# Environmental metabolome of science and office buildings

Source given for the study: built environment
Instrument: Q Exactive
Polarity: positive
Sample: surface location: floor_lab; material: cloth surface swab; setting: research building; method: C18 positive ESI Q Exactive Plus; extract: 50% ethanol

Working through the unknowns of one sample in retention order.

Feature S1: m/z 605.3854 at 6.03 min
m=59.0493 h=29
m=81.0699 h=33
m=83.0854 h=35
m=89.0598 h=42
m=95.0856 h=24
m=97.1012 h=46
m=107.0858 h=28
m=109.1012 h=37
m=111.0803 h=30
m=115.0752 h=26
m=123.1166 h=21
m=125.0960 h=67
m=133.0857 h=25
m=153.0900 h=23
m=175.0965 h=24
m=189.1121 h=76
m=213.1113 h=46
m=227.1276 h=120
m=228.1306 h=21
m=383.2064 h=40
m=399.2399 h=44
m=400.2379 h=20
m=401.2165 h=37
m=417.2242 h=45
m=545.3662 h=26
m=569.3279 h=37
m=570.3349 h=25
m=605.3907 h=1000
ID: Fragments with one fitting formula: 133.0857 C6H13O3+, 125.0960 C8H13O+, 123.1166 C9H15+, 115.0752 C6H11O2+, 111.0803 C7H11O+, 109.1012 C8H13+, 107.0858 C8H11+, 97.1012 C7H13+, 95.0856 C7H11+, 89.0598 C4H9O2+, 83.0854 C6H11+, 81.0699 C6H9+, 59.0493 C3H7O+. Often a marker: 133.0857 (polyethylene glycol unit), 89.0598 (polyethylene glycol unit); isomers are possible.

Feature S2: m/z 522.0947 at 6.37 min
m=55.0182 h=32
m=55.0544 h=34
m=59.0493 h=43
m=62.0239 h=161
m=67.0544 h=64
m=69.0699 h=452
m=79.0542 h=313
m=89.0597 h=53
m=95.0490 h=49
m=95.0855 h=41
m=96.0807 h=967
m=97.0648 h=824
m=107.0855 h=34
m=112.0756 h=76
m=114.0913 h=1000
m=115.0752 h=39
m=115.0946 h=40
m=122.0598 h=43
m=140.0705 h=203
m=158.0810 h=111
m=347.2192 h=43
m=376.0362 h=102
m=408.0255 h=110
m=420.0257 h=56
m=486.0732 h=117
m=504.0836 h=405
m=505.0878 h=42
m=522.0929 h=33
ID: Ranked ion formulas (unconfirmed): C15H24NO19+ (score 0.45, explains 98%); C26H21NO9P+ (score 0.32, explains 98%). Neutral losses: H2O to 504.0836, 2 H2O to 486.0732, C6H10O4 to 376.0362. Fragments with one fitting formula: 158.0810 C7H12NO3+, 140.0705 C7H10NO2+, 114.0913 C6H12NO+, 112.0756 C6H10NO+, 97.0648 C6H9O+, 96.0807 C6H10N+, 89.0597 C4H9O2+, 79.0542 C6H7+, 69.0699 C5H9+, 67.0544 C5H7+.

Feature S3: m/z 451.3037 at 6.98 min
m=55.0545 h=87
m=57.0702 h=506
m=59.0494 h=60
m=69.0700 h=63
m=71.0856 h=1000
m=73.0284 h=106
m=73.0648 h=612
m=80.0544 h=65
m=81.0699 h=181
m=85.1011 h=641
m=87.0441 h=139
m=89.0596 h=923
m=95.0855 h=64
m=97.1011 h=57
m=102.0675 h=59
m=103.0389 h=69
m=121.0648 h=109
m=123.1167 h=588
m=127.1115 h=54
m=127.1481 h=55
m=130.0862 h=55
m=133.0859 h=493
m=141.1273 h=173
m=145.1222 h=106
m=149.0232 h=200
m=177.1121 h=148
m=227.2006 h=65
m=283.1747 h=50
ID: Likely formula C26H42O6 ([M+H]+, ion C26H43O6+). Another ion of the same compound would help confirm this. Estimated probability 0.75.
Fragment ions: 227.2006 C14H27O2+ | 149.0232 C8H5O3+ | 145.1222 C8H17O2+ | 141.1273 C9H17O+ | 127.1481 C9H19+ | 127.1115 C8H15O+ | 123.1167 C9H15+ | 121.0648 C8H9O+ | 103.0389 C4H7O3+ | 97.1011 C7H13+ | 95.0855 C7H11+ | 87.0441 C4H7O2+ | 85.1011 C6H13+ | 81.0699 C6H9+ | 73.0648 C4H9O+ | 73.0284 C3H5O2+ | 71.0856 C5H11+ | 69.0700 C5H9+ | 59.0494 C3H7O+ | 57.0702 C4H9+ | 55.0545 C4H7+

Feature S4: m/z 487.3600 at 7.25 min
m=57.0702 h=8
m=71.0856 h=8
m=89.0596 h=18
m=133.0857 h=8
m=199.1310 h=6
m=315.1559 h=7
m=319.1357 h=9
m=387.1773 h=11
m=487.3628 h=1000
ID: [M+Na]+ of C25H52O7; a weak lead is CCCCCCCCCCCCCOCCOCCOCCOCCOCCOCCO or something close to it. Estimated probability 0.66.
Structure candidates for C25H52O7 [M+Na]+, most likely first: 0.66 CCCCCCCCCCCCCOCCOCCOCCOCCOCCOCCO | 0.34 not listed
Fragment ions: 487.3628 precursor | 199.1310 C9H20NaO3+ | 71.0856 C5H11+ | 57.0702 C4H9+

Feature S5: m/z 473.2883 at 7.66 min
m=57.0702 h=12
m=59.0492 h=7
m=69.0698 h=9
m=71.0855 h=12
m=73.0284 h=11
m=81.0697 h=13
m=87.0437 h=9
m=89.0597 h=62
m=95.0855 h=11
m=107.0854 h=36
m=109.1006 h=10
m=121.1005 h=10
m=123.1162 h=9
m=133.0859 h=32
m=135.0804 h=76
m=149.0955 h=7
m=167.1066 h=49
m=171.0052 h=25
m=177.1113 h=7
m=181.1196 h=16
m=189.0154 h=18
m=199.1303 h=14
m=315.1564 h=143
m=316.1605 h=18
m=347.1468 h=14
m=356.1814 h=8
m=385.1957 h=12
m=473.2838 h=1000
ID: Fragments with one fitting formula: 167.1066 C10H15O2+, 149.0955 C10H13O+, 135.0804 C9H11O+, 133.0859 C6H13O3+, 109.1006 C8H13+, 107.0854 C8H11+, 95.0855 C7H11+, 89.0597 C4H9O2+, 87.0437 C4H7O2+, 81.0697 C6H9+, 73.0284 C3H5O2+, 71.0855 C5H11+, 69.0698 C5H9+, 57.0702 C4H9+. Often a marker: 133.0859 (polyethylene glycol unit), 89.0597 (polyethylene glycol unit); isomers are possible.

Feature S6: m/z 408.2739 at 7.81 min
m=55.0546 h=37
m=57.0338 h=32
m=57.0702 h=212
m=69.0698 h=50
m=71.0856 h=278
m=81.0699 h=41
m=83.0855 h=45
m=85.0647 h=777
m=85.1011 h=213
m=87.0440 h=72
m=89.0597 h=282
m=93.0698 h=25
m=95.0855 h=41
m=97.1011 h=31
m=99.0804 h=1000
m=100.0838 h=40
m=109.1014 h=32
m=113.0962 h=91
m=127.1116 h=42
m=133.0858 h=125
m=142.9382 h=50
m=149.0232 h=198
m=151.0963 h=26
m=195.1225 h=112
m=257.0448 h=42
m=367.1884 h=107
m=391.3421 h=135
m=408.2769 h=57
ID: Best ion formula, uncertain: C23H38NO5+. Estimated probability 0.65.
Fragment ions: 408.2769 precursor | 195.1225 C8H19O5+ | 149.0232 C8H5O3+ | 127.1116 C8H15O+ | 113.0962 C7H13O+ | 99.0804 C6H11O+ | 95.0855 C7H11+ | 87.0440 C4H7O2+ | 85.1011 C6H13+ | 85.0647 C5H9O+ | 83.0855 C6H11+ | 81.0699 C6H9+ | 71.0856 C5H11+ | 69.0698 C5H9+ | 57.0702 C4H9+

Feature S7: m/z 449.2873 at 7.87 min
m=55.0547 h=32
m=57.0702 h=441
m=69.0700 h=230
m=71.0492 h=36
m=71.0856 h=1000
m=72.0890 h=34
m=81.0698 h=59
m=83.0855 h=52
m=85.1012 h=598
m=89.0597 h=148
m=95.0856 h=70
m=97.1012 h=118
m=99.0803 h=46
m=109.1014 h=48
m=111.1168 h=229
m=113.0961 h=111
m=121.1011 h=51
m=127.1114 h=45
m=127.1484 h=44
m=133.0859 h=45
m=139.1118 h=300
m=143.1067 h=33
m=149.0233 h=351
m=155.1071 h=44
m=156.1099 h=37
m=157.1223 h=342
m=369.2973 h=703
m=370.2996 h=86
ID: Ranked ion formulas (unconfirmed): C24H42NaO6+ (score 0.17, explains 97%). Fragments with one fitting formula: 157.1223 C9H17O2+, 139.1118 C9H15O+, 121.1011 C9H13+, 113.0961 C7H13O+, 111.1168 C8H15+, 97.1012 C7H13+, 95.0856 C7H11+, 89.0597 C4H9O2+, 85.1012 C6H13+, 83.0855 C6H11+, 81.0698 C6H9+, 71.0856 C5H11+, 69.0700 C5H9+, 57.0702 C4H9+.

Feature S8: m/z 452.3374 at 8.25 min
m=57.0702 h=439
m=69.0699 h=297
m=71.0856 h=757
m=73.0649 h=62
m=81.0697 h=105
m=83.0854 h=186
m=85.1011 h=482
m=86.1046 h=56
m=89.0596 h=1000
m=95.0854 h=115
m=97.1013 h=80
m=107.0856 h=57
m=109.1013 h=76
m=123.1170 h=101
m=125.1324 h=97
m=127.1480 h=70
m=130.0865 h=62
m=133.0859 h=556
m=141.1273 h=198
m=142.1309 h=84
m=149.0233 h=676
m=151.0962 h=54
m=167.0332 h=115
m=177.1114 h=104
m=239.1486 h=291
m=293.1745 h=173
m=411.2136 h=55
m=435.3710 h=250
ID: Likely formula C26H42O5 ([M+NH4]+, ion C26H46NO5+). Estimated probability 0.76.
Fragment ions: 293.1745 C17H25O4+ | 167.0332 C8H7O4+ | 151.0962 C6H15O4+ | 149.0233 C8H5O3+ | 141.1273 C9H17O+ | 127.1480 C9H19+ | 125.1324 C9H17+ | 123.1170 C9H15+ | 109.1013 C8H13+ | 107.0856 C8H11+ | 97.1013 C7H13+ | 95.0854 C7H11+ | 85.1011 C6H13+ | 83.0854 C6H11+ | 81.0697 C6H9+ | 73.0649 C4H9O+ | 71.0856 C5H11+ | 69.0699 C5H9+ | 57.0702 C4H9+
